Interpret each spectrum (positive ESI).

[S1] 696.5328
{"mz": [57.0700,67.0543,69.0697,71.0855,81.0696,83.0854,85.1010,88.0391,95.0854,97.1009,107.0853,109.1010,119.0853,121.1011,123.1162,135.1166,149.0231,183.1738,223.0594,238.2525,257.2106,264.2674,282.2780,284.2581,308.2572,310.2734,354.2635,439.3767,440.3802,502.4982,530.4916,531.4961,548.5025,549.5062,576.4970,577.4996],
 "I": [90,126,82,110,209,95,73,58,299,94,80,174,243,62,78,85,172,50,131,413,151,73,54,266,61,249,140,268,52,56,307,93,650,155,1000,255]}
By mass alone: 135.1166 C10H15+, 123.1162 C9H15+, 119.0853 C9H11+, 109.1010 C8H13+, 107.0853 C8H11+, 97.1009 C7H13+, 95.0854 C7H11+, 88.0391 C3H6NO2+, 85.1010 C6H13+, 83.0854 C6H11+, 81.0696 C6H9+, 71.0855 C5H11+, 69.0697 C5H9+, 67.0543 C5H7+, 57.0700 C4H9+. tR 9.8 min.

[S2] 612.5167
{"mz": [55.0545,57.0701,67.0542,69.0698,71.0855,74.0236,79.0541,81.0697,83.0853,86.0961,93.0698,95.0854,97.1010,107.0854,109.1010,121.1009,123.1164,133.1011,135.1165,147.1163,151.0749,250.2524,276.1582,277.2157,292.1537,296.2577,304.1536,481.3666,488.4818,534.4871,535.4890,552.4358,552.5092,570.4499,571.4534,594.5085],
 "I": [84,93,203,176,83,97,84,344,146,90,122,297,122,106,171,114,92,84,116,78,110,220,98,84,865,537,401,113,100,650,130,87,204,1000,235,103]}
Tentative composition C36H70NO6+. This scan alone may not settle the call. (p = 0.74). tR 9.7 min.
Assigned peaks: 55.0545 C4H7+ | 57.0701 C4H9+ | 67.0542 C5H7+ | 69.0698 C5H9+ | 71.0855 C5H11+ | 79.0541 C6H7+ | 81.0697 C6H9+ | 83.0853 C6H11+ | 93.0698 C7H9+ | 95.0854 C7H11+ | 97.1010 C7H13+ | 107.0854 C8H11+ | 109.1010 C8H13+ | 123.1164 C9H15+ | 133.1011 C10H13+ | 135.1165 C10H15+ | 147.1163 C11H15+ | 151.0749 C9H11O2+ | 250.2524 C17H32N+ | 276.1582 C16H22NO3+ | 277.2157 C18H29O2+ | 296.2577 C18H34NO2+ | 488.4818 C33H62NO+ (loss of C3H8O5) | 534.4871 C34H64NO3+ (loss of C2H6O3) | 594.5085 C36H68NO5+ (loss of H2O)

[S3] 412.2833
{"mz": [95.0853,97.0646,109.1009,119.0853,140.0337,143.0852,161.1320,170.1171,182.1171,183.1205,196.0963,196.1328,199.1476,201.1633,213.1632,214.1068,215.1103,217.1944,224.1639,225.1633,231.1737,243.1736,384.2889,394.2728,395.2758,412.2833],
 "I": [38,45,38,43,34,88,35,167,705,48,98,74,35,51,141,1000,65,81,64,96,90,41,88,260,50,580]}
Ion formula C26H38NO3+; adduct and structure open. Likely class: Prenol lipids. (p = 0.99). tR 9.8 min.
Assigned peaks: 97.0646 C6H9O+ | 119.0853 C9H11+ | 143.0852 C11H11+ | 170.1171 C9H16NO2+ | 182.1171 C10H16NO2+ | 196.0963 C10H14NO3+ | 196.1328 C11H18NO2+ | 201.1633 C15H21+ | 213.1632 C16H21+ (loss of C10H17NO3) | 217.1944 C16H25+ (loss of C10H13NO3) | 224.1639 C13H22NO2+ (loss of C13H16O) | 225.1633 C17H21+ (loss of C9H17NO3) | 231.1737 C16H23O+ (loss of C10H15NO2) | 243.1736 C17H23O+ (loss of C9H15NO2) | 384.2889 C25H38NO2+ (loss of CO) | 394.2728 C26H36NO2+ (loss of H2O) | 412.2833 precursor

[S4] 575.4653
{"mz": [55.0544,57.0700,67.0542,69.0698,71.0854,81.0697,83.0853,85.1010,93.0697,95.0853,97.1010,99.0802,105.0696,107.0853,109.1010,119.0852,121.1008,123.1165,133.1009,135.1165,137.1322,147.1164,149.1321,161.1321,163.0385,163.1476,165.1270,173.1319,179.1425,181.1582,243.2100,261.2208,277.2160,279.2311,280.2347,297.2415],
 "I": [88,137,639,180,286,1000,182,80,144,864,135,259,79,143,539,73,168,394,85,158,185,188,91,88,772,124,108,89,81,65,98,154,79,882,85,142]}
Tentative composition C36H63O5+. This scan alone may not settle the call. (p = 0.84). tR 9.7 min.
Assigned peaks: 55.0544 C4H7+ | 57.0700 C4H9+ | 67.0542 C5H7+ | 69.0698 C5H9+ | 71.0854 C5H11+ | 81.0697 C6H9+ | 83.0853 C6H11+ | 85.1010 C6H13+ | 93.0697 C7H9+ | 95.0853 C7H11+ | 97.1010 C7H13+ | 99.0802 C6H11O+ | 105.0696 C8H9+ | 107.0853 C8H11+ | 109.1010 C8H13+ | 119.0852 C9H11+ | 123.1165 C9H15+ | 133.1009 C10H13+ | 135.1165 C10H15+ | 137.1322 C10H17+ | 147.1164 C11H15+ | 149.1321 C11H17+ | 161.1321 C12H17+ | 163.0385 C9H7O3+ | 163.1476 C12H19+ | 165.1270 C11H17O+ | 173.1319 C13H17+ | 179.1425 C12H19O+ | 181.1582 C12H21O+ | 243.2100 C18H27+ | 261.2208 C18H29O+ | 277.2160 C18H29O2+ | 279.2311 C18H31O2+ | 297.2415 C18H33O3+

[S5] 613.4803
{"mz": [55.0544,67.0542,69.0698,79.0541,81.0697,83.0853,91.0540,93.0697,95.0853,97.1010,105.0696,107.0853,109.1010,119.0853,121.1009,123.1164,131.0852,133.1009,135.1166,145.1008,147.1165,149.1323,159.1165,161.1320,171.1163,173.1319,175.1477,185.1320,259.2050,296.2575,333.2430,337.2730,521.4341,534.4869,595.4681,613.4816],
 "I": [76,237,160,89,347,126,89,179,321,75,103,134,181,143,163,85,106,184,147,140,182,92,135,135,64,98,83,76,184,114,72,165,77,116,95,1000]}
Tentative composition C39H65O5+. Likely class: Glycerolipids. (p = 0.80). tR 9.7 min.
Assigned peaks: 55.0544 C4H7+ | 67.0542 C5H7+ | 69.0698 C5H9+ | 79.0541 C6H7+ | 81.0697 C6H9+ | 83.0853 C6H11+ | 91.0540 C7H7+ | 93.0697 C7H9+ | 95.0853 C7H11+ | 97.1010 C7H13+ | 105.0696 C8H9+ | 107.0853 C8H11+ | 109.1010 C8H13+ | 119.0853 C9H11+ | 123.1164 C9H15+ | 131.0852 C10H11+ | 133.1009 C10H13+ | 135.1166 C10H15+ | 145.1008 C11H13+ | 147.1165 C11H15+ | 149.1323 C11H17+ | 159.1165 C12H15+ | 161.1320 C12H17+ | 171.1163 C13H15+ | 173.1319 C13H17+ | 175.1477 C13H19+ | 185.1320 C14H17+ | 259.2050 C18H27O+ | 337.2730 C21H37O3+ | 521.4341 C36H57O2+ (loss of C3H8O3) | 613.4816 precursor

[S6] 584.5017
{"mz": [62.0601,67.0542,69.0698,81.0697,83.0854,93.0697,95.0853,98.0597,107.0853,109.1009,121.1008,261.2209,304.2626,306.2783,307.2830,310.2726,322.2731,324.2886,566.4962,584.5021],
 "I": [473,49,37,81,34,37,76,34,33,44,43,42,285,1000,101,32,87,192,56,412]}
Ion C38H66NO3+, likely [M+H]+ of C38H65NO3; structure open. (p = 0.71). tR 9.7 min.
Assigned peaks: 62.0601 C2H8NO+ | 67.0542 C5H7+ | 81.0697 C6H9+ | 95.0853 C7H11+ | 109.1009 C8H13+ | 261.2209 C18H29O+ | 304.2626 C20H34NO+ | 306.2783 C20H36NO+ | 322.2731 C20H36NO2+ | 324.2886 C20H38NO2+ | 584.5021 precursor
Chance of each structure for C38H65NO3 [M+H]+: 0.10 CCC=CCC=CCC=CCCCCCCCC(=O)OCCNC(=O)CCCCCCCC=CCC=CCCCCC (in silico) | 0.05 CCC=CCC=CCC=CCCCCCCCC(=O)N(CCO)C(=O)CCCCCCCC=CCC=CCCCCC (in silico) | 0.85 other

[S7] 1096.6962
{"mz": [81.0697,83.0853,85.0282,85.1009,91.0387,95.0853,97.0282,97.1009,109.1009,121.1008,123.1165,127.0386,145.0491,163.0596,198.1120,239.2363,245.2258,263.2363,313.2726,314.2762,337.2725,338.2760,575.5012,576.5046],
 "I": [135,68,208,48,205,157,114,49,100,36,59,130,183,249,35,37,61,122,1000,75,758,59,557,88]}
By mass alone: 163.0596 C6H11O5+, 145.0491 C6H9O4+, 127.0386 C6H7O3+, 123.1165 C9H15+, 109.1009 C8H13+, 97.0282 C5H5O2+, 95.0853 C7H11+, 91.0387 C3H7O3+, 85.0282 C4H5O2+, 83.0853 C6H11+, 81.0697 C6H9+. tR 9.7 min.

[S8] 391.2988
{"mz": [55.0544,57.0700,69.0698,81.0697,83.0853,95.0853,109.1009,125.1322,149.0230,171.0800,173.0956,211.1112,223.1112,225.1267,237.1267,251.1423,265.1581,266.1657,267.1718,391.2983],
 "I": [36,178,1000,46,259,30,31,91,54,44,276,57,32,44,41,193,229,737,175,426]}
Ranked ion formulas (unconfirmed): C28H39O+ 0.83. Under C28H39O+: assigned ions: 265.1581 C19H21O+, 251.1423 C18H19O+, 237.1267 C17H17O+, 225.1267 C16H17O+, 211.1112 C15H15O+, 173.0956 C12H13O+, 171.0800 C12H11O+, 125.1322 C9H17+, 83.0853 C6H11+, 81.0697 C6H9+, 69.0698 C5H9+, 57.0700 C4H9+. tR 9.6 min.

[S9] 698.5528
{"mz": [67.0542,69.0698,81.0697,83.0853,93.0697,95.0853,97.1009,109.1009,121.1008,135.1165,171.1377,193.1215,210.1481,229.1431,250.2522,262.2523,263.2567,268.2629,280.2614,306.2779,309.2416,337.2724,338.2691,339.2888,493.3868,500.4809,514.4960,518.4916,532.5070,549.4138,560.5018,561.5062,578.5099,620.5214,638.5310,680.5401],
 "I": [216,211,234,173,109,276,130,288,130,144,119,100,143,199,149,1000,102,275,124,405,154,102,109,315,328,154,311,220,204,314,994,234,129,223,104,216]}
Tentative composition C40H76NO8+. This scan alone may not settle the call. (p = 0.71). tR 9.7 min.
Assigned peaks: 67.0542 C5H7+ | 69.0698 C5H9+ | 81.0697 C6H9+ | 83.0853 C6H11+ | 93.0697 C7H9+ | 95.0853 C7H11+ | 97.1009 C7H13+ | 109.1009 C8H13+ | 135.1165 C10H15+ | 171.1377 C10H19O2+ | 193.1215 C12H17O2+ | 210.1481 C12H20NO2+ | 229.1431 C12H21O4+ | 250.2522 C17H32N+ | 262.2523 C18H32N+ | 268.2629 C17H34NO+ | 306.2779 C20H36NO+ | 309.2416 C19H33O3+ | 337.2724 C21H37O3+ | 338.2691 C20H36NO3+ | 339.2888 C21H39O3+ | 493.3868 C30H53O5+ | 500.4809 C34H62NO+ (loss of C6H14O7) | 514.4960 C35H64NO+ (loss of C5H12O7) | 518.4916 C34H64NO2+ (loss of C6H12O6) | 532.5070 C35H66NO2+ (loss of C5H10O6) | 560.5018 C36H66NO3+ (loss of C4H10O5)

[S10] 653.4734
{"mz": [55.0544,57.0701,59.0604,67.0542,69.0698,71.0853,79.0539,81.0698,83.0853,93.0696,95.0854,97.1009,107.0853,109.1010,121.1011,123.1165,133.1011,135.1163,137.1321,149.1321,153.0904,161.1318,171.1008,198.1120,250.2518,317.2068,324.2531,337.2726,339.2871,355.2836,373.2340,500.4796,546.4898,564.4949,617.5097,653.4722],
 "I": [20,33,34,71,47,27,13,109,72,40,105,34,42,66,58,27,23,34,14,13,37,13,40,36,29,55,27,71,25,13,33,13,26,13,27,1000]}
Tentative composition C39H66NaO6+. tR 9.7 min.
Assigned peaks: 55.0544 C4H7+ | 57.0701 C4H9+ | 67.0542 C5H7+ | 69.0698 C5H9+ | 71.0853 C5H11+ | 79.0539 C6H7+ | 81.0698 C6H9+ | 83.0853 C6H11+ | 93.0696 C7H9+ | 95.0854 C7H11+ | 97.1009 C7H13+ | 107.0853 C8H11+ | 109.1010 C8H13+ | 123.1165 C9H15+ | 133.1011 C10H13+ | 135.1163 C10H15+ | 137.1321 C10H17+ | 149.1321 C11H17+ | 153.0904 C9H13O2+ | 161.1318 C12H17+ | 171.1008 C9H15O3+ | 337.2726 C21H37O3+ | 339.2871 C19H40NaO3+ | 355.2836 C21H39O4+ | 373.2340 C21H34NaO4+ | 653.4722 precursor

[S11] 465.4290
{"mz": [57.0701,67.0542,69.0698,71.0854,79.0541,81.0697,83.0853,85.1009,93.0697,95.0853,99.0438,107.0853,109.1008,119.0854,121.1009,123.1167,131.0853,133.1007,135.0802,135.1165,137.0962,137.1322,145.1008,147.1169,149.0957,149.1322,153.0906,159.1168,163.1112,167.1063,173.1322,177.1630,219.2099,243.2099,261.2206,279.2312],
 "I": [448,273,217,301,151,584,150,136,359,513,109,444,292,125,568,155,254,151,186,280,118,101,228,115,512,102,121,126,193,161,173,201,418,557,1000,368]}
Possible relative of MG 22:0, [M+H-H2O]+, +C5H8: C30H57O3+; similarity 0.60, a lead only. Ranked ion formulas (unconfirmed): C30H57O3+ 0.96. Under C30H57O3+: peaks explained: 279.2312 C18H31O2+, 243.2099 C18H27+, 219.2099 C16H27+, 177.1630 C13H21+, 173.1322 C13H17+, 167.1063 C10H15O2+, 163.1112 C11H15O+, 159.1168 C12H15+, 153.0906 C9H13O2+, 149.1322 C11H17+, 149.0957 C10H13O+, 147.1169 C11H15+, 145.1008 C11H13+, 137.1322 C10H17+, 137.0962 C9H13O+, 135.1165 C10H15+, 135.0802 C9H11O+, 133.1007 C10H13+, 131.0853 C10H11+, 123.1167 C9H15+, 119.0854 C9H11+, 109.1008 C8H13+, 107.0853 C8H11+, 99.0438 C5H7O2+, 95.0853 C7H11+, 93.0697 C7H9+, 85.1009 C6H13+, 83.0853 C6H11+, 81.0697 C6H9+, 79.0541 C6H7+, 71.0854 C5H11+, 69.0698 C5H9+, 67.0542 C5H7+, 57.0701 C4H9+. tR 9.8 min.

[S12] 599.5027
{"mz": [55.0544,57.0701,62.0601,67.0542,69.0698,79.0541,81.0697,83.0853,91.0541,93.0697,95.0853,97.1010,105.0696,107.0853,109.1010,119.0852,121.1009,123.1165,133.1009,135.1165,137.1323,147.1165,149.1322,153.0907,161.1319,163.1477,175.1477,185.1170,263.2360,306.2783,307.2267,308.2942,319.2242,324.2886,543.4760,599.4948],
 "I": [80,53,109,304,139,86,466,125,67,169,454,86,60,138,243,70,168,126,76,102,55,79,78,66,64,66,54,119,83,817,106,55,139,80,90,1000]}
By mass alone: 163.1477 C12H19+, 161.1319 C12H17+, 149.1322 C11H17+, 147.1165 C11H15+, 137.1323 C10H17+, 135.1165 C10H15+, 133.1009 C10H13+, 123.1165 C9H15+, 119.0852 C9H11+, 109.1010 C8H13+, 107.0853 C8H11+, 105.0696 C8H9+, 97.1010 C7H13+, 95.0853 C7H11+, 93.0697 C7H9+, 91.0541 C7H7+, 83.0853 C6H11+, 81.0697 C6H9+, 79.0541 C6H7+, 69.0698 C5H9+, 67.0542 C5H7+, 62.0601 C2H8NO+, 57.0701 C4H9+, 55.0544 C4H7+. tR 9.7 min.

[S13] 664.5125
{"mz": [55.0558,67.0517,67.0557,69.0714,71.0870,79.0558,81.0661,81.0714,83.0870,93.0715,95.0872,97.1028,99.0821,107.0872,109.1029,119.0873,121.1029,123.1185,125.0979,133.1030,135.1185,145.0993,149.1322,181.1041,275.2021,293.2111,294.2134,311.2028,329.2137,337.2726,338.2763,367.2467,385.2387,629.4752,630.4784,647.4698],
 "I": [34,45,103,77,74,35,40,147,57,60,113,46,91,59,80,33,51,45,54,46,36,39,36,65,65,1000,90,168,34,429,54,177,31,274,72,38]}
Ion C39H70NO7+, likely [M+NH4]+ of C39H66O7; structure open. (p = 0.80). tR 9.7 min.
Assigned peaks: 293.2111 C18H29O3+ | 337.2726 C21H37O3+ | 367.2467 C21H35O5+ | 629.4752 C39H65O6+ (loss of H2O + NH3)

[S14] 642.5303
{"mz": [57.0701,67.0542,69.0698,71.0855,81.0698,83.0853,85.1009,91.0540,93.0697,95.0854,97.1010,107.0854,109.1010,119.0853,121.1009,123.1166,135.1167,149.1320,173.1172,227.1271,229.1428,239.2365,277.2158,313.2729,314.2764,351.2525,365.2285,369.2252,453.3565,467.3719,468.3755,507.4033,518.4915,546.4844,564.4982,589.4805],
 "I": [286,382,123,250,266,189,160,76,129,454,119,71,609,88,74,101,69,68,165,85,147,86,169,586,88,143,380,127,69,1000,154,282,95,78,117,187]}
Tentative composition C37H72NO7+. (p = 0.69). tR 9.8 min.
Assigned peaks: 57.0701 C4H9+ | 67.0542 C5H7+ | 69.0698 C5H9+ | 71.0855 C5H11+ | 81.0698 C6H9+ | 83.0853 C6H11+ | 85.1009 C6H13+ | 91.0540 C7H7+ | 93.0697 C7H9+ | 95.0854 C7H11+ | 97.1010 C7H13+ | 107.0854 C8H11+ | 109.1010 C8H13+ | 119.0853 C9H11+ | 123.1166 C9H15+ | 135.1167 C10H15+ | 149.1320 C11H17+ | 173.1172 C9H17O3+ | 227.1271 C12H19O4+ | 229.1428 C12H21O4+ | 239.2365 C16H31O+ | 277.2158 C18H29O2+ | 313.2729 C19H37O3+ | 351.2525 C21H35O4+ | 453.3565 C27H49O5+ (loss of C10H23NO2) | 467.3719 C28H51O5+ (loss of C9H21NO2) | 518.4915 C34H64NO2+ (loss of C3H8O5) | 564.4982 C35H66NO4+ (loss of C2H6O3) | 589.4805 C37H65O5+ (loss of 2 H2O + NH3)

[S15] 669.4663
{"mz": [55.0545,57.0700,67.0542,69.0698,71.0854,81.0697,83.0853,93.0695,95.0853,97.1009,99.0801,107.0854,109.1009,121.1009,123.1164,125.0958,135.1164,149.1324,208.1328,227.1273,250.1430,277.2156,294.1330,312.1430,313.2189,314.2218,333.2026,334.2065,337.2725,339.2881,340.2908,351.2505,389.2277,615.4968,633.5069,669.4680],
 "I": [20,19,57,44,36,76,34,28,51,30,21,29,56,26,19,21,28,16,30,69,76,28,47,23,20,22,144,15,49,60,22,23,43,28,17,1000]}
Ion C39H66NaO7+, likely [M+Na]+ of C39H66O7; structure open. Another ion of the same compound would help confirm this. (p = 0.72). tR 9.7 min.
Assigned peaks: 55.0545 C4H7+ | 57.0700 C4H9+ | 67.0542 C5H7+ | 69.0698 C5H9+ | 71.0854 C5H11+ | 81.0697 C6H9+ | 83.0853 C6H11+ | 93.0695 C7H9+ | 95.0853 C7H11+ | 97.1009 C7H13+ | 99.0801 C6H11O+ | 107.0854 C8H11+ | 109.1009 C8H13+ | 123.1164 C9H15+ | 125.0958 C8H13O+ | 135.1164 C10H15+ | 149.1324 C11H17+ | 227.1273 C12H19O4+ | 277.2156 C18H29O2+ | 314.2218 C19H31NaO2+• | 333.2026 C18H30NaO4+ | 337.2725 C21H37O3+ | 339.2881 C21H39O3+ | 351.2505 C19H36NaO4+ | 389.2277 C21H34NaO5+ | 669.4680 precursor

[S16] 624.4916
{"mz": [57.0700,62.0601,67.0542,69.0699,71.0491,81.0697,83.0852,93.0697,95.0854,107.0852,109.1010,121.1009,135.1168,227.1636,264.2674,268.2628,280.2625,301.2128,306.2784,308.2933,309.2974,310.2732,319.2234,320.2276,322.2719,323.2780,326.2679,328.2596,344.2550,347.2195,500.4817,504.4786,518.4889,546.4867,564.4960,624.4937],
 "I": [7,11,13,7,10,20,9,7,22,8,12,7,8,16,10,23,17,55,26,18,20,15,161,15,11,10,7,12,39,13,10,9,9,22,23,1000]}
By mass alone: 135.1168 C10H15+, 109.1010 C8H13+, 95.0854 C7H11+, 83.0852 C6H11+, 81.0697 C6H9+, 71.0491 C4H7O+, 67.0542 C5H7+, 62.0601 C2H8NO+. tR 9.7 min.

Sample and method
Organism or sample type: Alternaria
Instrument: Q Exactive
Preparation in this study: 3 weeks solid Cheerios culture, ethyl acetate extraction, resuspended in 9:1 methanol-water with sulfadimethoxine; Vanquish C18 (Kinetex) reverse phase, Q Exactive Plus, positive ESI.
Sample metadata: time: 3 weeks; extract: ethyl acetate; material: fungal culture extract; method: C18 reverse phase, positive ESI, Q Exactive
Data set: Chemical and Genetic Fungal Diversity
